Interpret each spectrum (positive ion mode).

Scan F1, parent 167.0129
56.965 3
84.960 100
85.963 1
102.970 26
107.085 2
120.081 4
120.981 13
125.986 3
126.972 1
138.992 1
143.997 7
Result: Reads as inorganic or metal-containing ion. Confidence 0.80. Retention 2.9 min.

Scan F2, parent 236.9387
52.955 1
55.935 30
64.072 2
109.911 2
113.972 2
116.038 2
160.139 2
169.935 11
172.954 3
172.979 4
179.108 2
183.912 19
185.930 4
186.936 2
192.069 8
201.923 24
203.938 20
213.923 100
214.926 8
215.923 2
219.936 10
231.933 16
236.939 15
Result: Reads as inorganic or metal-containing ion. Confidence 0.80. Retention 2.9 min.

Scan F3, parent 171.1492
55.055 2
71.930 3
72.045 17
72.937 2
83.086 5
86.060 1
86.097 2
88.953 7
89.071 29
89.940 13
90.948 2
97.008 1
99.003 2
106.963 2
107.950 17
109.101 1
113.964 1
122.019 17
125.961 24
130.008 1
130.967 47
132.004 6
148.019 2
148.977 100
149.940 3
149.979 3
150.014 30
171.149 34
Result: Best ion formula, uncertain: C9H19N2O+. Some main peaks are unassigned, so the spectrum may be mixed. Retention 2.9 min.

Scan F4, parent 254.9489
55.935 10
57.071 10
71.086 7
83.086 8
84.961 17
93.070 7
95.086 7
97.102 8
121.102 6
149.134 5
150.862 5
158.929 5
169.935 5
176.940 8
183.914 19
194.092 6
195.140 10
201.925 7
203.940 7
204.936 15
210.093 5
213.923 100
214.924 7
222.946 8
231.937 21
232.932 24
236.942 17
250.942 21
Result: Reads as inorganic or metal-containing ion. Confidence 0.80. Retention 3.0 min.

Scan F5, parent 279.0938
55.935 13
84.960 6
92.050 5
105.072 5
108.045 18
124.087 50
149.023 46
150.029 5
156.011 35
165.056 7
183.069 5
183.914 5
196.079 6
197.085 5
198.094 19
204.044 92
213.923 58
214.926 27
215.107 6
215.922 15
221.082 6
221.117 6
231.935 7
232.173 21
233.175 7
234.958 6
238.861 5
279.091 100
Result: Best ion formula, uncertain: C18H16OP+. This spectrum alone may not be enough to confirm it. Some main peaks are unassigned, so the spectrum may be mixed. Retention 3.0 min.

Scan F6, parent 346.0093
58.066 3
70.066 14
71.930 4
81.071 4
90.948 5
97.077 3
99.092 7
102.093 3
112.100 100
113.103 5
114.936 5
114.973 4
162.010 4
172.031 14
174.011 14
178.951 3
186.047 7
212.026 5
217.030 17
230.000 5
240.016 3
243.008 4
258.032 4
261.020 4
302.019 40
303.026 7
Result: Mass differences fit CO2 to 302.019. Low-mass fragments fit 99.092 C5H11N2+, 70.066 C4H8N+. Retention 3.0 min.

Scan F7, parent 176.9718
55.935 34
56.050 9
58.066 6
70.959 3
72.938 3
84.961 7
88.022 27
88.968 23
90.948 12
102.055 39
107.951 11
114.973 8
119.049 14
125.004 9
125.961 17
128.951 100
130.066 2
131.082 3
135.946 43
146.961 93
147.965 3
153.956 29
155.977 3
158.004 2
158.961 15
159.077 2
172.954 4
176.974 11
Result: Reads as inorganic or metal-containing ion. Confidence 0.80. Retention 3.0 min.

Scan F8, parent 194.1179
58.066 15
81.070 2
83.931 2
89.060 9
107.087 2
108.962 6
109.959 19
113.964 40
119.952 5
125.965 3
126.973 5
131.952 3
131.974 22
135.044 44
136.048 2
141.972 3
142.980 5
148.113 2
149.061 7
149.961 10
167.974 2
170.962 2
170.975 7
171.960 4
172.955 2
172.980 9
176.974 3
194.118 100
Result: Best ion formula, uncertain: C11H16NO2+. Retention 3.0 min.

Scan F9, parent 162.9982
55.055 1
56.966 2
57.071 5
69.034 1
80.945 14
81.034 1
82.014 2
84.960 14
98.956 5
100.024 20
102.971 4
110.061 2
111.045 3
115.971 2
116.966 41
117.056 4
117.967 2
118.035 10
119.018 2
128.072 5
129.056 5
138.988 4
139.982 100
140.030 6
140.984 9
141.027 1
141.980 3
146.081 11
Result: Reads as inorganic or metal-containing ion. Confidence 0.80. Retention 3.0 min.

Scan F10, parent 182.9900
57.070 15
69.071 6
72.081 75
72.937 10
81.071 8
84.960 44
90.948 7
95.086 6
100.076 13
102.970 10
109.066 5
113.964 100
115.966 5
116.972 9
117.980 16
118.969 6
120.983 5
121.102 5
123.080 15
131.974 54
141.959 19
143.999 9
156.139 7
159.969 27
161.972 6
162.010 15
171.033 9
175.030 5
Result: Reads as inorganic or metal-containing ion. Confidence 0.80. Retention 3.0 min.

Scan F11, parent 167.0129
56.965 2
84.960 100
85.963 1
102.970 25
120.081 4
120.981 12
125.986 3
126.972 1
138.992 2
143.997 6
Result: Reads as inorganic or metal-containing ion. Confidence 0.80. Retention 3.1 min.

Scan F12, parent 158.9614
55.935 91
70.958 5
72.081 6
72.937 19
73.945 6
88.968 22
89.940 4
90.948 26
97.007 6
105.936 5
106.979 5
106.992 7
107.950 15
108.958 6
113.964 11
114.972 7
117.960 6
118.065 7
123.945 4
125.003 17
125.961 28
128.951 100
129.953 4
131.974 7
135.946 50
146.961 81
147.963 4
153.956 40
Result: Reads as inorganic or metal-containing ion. Confidence 0.80. Retention 3.1 min.

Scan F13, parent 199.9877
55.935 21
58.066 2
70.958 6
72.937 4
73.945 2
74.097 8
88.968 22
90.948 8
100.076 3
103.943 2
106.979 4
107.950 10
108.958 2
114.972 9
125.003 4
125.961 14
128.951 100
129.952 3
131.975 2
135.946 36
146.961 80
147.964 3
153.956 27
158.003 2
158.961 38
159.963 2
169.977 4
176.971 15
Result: Reads as inorganic or metal-containing ion. Confidence 0.80. Retention 3.1 min.

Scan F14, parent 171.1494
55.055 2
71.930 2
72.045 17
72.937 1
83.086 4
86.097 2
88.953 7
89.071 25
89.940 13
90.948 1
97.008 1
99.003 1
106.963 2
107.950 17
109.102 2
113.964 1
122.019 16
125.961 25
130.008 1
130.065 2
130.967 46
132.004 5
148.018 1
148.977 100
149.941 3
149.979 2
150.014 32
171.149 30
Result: Best ion formula, uncertain: C9H19N2O+. Some main peaks are unassigned, so the spectrum may be mixed. Retention 3.1 min.

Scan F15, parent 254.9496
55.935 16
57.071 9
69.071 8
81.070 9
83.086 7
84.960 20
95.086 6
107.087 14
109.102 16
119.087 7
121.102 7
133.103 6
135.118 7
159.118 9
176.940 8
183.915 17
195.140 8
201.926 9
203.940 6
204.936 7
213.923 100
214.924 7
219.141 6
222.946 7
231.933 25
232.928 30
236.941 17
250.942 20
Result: Reads as inorganic or metal-containing ion. Confidence 0.80. Retention 3.1 min.

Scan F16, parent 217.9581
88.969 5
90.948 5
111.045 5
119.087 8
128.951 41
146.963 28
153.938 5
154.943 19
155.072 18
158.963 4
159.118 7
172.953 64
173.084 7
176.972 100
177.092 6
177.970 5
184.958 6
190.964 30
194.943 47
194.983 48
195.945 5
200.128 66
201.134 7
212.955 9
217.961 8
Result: Reads as inorganic or metal-containing ion. Confidence 0.80. Retention 3.2 min.

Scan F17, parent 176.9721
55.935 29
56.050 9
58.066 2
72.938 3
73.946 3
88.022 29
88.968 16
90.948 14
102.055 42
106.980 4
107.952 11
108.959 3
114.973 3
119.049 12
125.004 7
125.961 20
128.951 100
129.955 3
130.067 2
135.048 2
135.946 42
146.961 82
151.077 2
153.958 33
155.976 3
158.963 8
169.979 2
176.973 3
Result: Reads as inorganic or metal-containing ion. Confidence 0.80. Retention 3.2 min.

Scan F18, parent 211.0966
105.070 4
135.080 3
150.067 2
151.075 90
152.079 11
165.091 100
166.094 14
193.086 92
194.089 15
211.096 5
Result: [M+H]+ of C11H14O4; a weak lead is 3-(3,5-dimethoxyphenyl)propanoic acid, COc1cc(CCC(=O)O)cc(OC)c1 or something close to it. Likely class: Phenylpropanoic acids. Confidence 0.51. Retention 3.2 min.
Peak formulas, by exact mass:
  211.096: precursor
  193.086: C11H13O3+ (H2O lost)
  165.091: C10H13O2+ (CH2O2 lost)
  151.075: C9H11O2+ (C2H4O2 lost)
Structure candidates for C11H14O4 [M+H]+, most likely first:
  0.38 3-(3,5-dimethoxyphenyl)propanoic acid, COc1cc(CCC(=O)O)cc(OC)c1
  0.62 none of these

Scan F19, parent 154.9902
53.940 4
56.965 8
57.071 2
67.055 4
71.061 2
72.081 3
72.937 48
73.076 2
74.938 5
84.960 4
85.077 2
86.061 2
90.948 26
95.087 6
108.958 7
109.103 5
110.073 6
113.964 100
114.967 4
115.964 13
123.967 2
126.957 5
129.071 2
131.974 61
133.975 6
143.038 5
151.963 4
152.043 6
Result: Reads as inorganic or metal-containing ion. Confidence 0.80. Retention 3.3 min.

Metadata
Species: Homo sapiens
Instrument: Q Exactive
Preparation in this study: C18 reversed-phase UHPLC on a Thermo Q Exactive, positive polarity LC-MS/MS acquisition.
Method: C18 RP-UHPLC, positive mode, Q Exactive
Material: blood plasma
Project: ONR HumanStudy
